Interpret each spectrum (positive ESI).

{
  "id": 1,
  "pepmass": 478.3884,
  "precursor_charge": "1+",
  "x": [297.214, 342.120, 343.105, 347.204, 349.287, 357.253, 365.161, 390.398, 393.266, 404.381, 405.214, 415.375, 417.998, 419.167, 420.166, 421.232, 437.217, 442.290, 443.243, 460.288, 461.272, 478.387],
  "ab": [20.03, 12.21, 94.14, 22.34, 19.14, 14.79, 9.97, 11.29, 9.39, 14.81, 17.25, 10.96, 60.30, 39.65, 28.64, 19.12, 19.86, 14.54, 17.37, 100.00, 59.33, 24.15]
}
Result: Best ion formula, uncertain: C29H52NO4+. This scan alone may not settle the call. Much of the strong signal is not assigned to this ion. Elutes at 1842 s.

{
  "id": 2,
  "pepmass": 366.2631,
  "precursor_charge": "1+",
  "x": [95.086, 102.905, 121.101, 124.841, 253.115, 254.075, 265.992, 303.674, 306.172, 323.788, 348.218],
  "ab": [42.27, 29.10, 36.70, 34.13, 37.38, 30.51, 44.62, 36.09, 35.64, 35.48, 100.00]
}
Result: Best ion formula, uncertain: C21H36NO4+. Elutes at 1845 s.

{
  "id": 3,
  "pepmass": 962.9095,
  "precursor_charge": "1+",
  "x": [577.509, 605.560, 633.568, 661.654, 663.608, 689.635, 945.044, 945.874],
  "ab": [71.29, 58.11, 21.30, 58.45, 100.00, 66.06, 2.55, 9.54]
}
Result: Best ion formula, uncertain: C61H120NO6+. This scan alone may not settle the call. Elutes at 1834 s.

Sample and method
Sample origin: Homo sapiens
Acquired on: LTQ Velos ETD
Clinical group: undiagnosed disease network participant (proband or relative)
Method: LC-MS/MS lipidomics, positive mode
Material: blood plasma
Dataset: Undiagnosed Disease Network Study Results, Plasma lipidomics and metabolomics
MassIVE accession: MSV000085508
